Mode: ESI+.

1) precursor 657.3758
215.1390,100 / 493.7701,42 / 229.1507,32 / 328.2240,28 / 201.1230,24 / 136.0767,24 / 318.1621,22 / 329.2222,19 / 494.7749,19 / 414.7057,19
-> Low-mass fragments fit 136.0767 C8H10NO+. It comes off at 247 s.

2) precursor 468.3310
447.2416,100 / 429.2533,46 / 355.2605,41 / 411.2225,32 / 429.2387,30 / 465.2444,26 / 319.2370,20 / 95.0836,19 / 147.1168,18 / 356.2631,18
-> Ion formula probably C26H46NO6+. Some main peaks are unassigned, so the spectrum may be mixed. It comes off at 321 s.

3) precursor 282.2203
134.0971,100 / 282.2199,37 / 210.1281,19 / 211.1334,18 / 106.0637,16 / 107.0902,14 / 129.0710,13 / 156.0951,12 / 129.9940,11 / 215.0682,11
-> [M+H]+ of C20H27N; best candidate, uncertain: DBDPA, CC(C)(C)c1ccc(Nc2ccc(C(C)(C)C)cc2)cc1. Class: Benzene and substituted derivatives. Estimated probability 0.52. It comes off at 532 s.
Fragment ions: 134.0971 C9H12N+ | 210.1281 C15H16N+ (C5H12 lost) | 282.2199 precursor
Ranked candidates for C20H27N [M+H]+: DBDPA, CC(C)(C)c1ccc(Nc2ccc(C(C)(C)C)cc2)cc1: 0.52 | N-phenyl-4-(2,4,4-trimethylpentan-2-yl)aniline, CC(C)(C)CC(C)(C)c1ccc(Nc2ccccc2)cc1: 0.12 | other: 0.36

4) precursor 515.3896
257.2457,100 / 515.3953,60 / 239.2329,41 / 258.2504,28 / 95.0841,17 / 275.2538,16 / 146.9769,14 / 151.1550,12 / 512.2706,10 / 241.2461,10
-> Unknown. It comes off at 541 s.

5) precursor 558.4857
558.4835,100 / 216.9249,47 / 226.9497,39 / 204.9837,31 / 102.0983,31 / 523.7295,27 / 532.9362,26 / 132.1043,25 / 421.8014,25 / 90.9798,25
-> Ion formula probably C34H65NNaO3+. This ion alone may not settle the call. Some main peaks are unassigned, so the spectrum may be mixed. It comes off at 693 s.

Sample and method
Organism or sample type: Mus musculus
Acquired on: maXis
Study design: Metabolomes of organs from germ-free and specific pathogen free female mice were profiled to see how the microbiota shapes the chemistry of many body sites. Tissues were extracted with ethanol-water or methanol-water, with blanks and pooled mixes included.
Extract: ethanol-water (9:1)
Sex: female
Health: healthy
Method: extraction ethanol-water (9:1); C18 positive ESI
Genotype: specific pathogen free
Project: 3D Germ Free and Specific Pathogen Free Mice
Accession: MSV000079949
